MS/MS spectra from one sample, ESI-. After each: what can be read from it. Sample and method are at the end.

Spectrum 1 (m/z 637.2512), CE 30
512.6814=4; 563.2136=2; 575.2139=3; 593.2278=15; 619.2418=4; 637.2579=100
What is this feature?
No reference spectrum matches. Formula candidates: C31H41O14-, score 0.23; C37H37N2O8-, score 0.11. Mass differences fit H2O to 619.2418. tR 5.6 min.

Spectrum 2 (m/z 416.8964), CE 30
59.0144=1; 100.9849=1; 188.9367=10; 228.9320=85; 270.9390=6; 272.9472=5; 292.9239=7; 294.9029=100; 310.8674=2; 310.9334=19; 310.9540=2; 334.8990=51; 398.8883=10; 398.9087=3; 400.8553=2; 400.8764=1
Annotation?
Likely inorganic or metal-containing ion. (p = 0.80). tR 5.9 min.

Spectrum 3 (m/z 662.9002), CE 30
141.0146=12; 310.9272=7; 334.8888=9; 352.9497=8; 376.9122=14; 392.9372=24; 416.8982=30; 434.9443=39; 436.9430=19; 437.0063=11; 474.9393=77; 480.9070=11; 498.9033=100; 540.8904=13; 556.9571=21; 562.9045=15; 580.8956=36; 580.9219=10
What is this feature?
Likely inorganic or metal-containing ion. (p = 0.80). tR 6.1 min.

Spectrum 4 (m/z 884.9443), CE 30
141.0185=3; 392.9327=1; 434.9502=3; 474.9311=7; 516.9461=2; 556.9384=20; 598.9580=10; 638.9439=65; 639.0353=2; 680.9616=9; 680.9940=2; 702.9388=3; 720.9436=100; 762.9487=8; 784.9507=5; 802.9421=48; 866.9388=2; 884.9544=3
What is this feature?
Reads as salt cluster ion (C18H31O23PNa7K2-). (p = 0.82). tR 6.0 min.

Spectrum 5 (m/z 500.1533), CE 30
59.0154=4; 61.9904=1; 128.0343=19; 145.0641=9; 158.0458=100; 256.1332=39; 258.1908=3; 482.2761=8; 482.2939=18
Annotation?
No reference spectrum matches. Formula candidates: C25H26NO10-, score 0.29. The spectrum may be mixed. tR 5.9 min.

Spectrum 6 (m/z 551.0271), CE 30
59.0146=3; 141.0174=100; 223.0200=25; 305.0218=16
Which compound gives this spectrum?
Reads as salt cluster ion (C14H21O14Na6-). (p = 0.94). tR 6.0 min.

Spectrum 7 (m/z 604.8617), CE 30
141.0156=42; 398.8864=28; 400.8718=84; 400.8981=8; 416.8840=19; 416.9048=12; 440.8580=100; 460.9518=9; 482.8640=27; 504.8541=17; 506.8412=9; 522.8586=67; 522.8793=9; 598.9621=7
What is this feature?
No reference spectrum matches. Formula candidates: C19H8BrCl2N2O12-, score 0.09. tR 6.1 min.

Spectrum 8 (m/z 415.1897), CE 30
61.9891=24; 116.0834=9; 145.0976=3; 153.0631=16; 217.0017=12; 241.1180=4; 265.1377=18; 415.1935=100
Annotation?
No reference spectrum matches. Formula candidates: C19H31N2O6S-, score 0.12. tR 5.6 min.

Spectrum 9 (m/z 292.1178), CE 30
59.0153=58 (C2H3O2-); 60.9939=26 (CHO3-); 72.9674=100; 74.0246=43 (C2H4NO2-); 118.0504=91 (C4H8NO3-)
Identity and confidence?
Tentative composition C15H18NO5-. (p = 0.52). tR 5.7 min.

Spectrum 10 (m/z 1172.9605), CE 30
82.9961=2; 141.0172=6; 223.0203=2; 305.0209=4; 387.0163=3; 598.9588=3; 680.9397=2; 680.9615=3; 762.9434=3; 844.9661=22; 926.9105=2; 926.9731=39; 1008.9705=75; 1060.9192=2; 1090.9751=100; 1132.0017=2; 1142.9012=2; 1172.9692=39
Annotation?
Reads as salt cluster ion (C26H42O30PNa10K2-). (p = 0.65). tR 6.0 min.

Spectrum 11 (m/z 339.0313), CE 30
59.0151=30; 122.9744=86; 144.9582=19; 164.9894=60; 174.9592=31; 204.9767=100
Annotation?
Likely inorganic or metal-containing ion. (p = 0.80). tR 5.8 min.

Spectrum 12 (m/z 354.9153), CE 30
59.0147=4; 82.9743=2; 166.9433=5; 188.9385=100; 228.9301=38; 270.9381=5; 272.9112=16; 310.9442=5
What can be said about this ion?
Likely inorganic or metal-containing ion. (p = 0.80). tR 5.9 min.

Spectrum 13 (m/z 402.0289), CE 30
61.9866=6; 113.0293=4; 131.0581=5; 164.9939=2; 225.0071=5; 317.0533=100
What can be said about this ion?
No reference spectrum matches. Formula candidates: C18H13ClN3O4S-, score 0.11. tR 5.8 min.

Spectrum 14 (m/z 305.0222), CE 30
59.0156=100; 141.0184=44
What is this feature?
Reads as salt cluster ion (C8H12O8Na3-). (p = 0.97). tR 6.0 min.

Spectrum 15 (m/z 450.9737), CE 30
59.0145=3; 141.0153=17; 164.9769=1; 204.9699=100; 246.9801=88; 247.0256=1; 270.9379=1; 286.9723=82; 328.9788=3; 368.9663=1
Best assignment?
Likely inorganic or metal-containing ion. (p = 0.80). tR 6.1 min.

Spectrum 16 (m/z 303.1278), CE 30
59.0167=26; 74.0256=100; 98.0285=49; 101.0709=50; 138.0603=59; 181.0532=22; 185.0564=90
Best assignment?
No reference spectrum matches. No confident formula. By mass alone: 101.0709 C4H9N2O-, 74.0256 C2H4NO2-. Commonly read as 74.0256 (glycinate), though other structures fit. tR 5.6 min.

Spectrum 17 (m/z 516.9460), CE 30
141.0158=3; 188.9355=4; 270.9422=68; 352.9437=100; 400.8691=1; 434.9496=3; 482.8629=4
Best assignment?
Likely inorganic or metal-containing ion. (p = 0.80). tR 6.1 min.

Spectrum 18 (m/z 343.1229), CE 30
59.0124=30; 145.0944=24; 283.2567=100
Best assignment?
Tentative composition C12H23O11-. Some main peaks are unassigned, so the spectrum may be mixed. The spectrum may be mixed. tR 5.6 min.

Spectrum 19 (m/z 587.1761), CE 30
71.0146=1 (C3H3O2-); 89.0250=7 (C3H5O3-); 111.0062=1; 113.0256=2 (C5H5O3-); 129.0194=3 (C5H5O4-); 131.0349=4 (C5H7O4-); 147.0300=1 (C5H7O5-); 149.0457=6 (C5H9O5-); 205.0671=1 (C15H9O-); 323.1002=4 (C12H19O10-); 393.1038=3 (C15H21O12-); 411.1116=3 (C15H23O13-); 437.1300=4 (C17H25O13-); 455.1371=4 (C17H27O14-); 528.2576=1; 543.3356=1; 587.1802=100 (C22H35O18- (precursor))
Which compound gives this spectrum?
C22H35O18-; most likely C22H36O18 as [M-H]-. No structure assigned. Class: Organooxygen compounds. (p = 0.85). tR 5.6 min.

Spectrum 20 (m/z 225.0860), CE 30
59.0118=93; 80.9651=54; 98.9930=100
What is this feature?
The ion is C10H13N2O4-. This scan alone may not settle the call. Some main peaks are unassigned, so the spectrum may be mixed. tR 5.8 min.

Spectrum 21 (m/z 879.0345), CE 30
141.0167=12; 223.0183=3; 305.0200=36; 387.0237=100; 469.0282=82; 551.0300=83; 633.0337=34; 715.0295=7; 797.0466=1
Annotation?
Reads as salt cluster ion (C22H33O22Na10-). (p = 0.88). tR 6.0 min.

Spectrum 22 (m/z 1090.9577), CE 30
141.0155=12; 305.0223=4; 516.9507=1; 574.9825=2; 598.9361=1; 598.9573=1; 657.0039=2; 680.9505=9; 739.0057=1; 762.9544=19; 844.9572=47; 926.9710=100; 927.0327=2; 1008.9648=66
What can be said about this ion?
Reads as salt cluster ion (C24H39O28PNa9K2-). (p = 0.89). tR 6.0 min.

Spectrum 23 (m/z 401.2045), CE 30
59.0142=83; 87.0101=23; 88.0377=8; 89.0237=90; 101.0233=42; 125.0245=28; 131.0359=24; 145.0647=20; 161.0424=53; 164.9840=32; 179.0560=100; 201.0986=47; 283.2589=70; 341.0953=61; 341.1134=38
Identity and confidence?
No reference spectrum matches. No confident formula. By mass alone: 89.0237 C3H5O3-, 87.0101 C3H3O3-, 59.0142 C2H3O2-. Commonly read as 89.0237 (lactate), though other structures fit. tR 5.8 min.

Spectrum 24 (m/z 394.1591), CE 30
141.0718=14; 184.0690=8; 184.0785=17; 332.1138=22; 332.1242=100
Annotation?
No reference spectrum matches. Formula candidates: C22H24N3O2S-, score 0.16. tR 5.6 min.

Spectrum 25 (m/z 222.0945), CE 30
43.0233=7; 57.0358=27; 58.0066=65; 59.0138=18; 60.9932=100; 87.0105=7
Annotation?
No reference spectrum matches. No confident formula. By mass alone: 57.0358 C3H5O-. tR 5.7 min.

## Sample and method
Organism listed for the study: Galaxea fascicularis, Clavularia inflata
Acquired on: ABI Sciex 6600 TripleTOF
Method: HILIC, negative mode
Time: 72 h
Treatment: heat stress (33 °C)
Material: whole coral holobiont
Dataset: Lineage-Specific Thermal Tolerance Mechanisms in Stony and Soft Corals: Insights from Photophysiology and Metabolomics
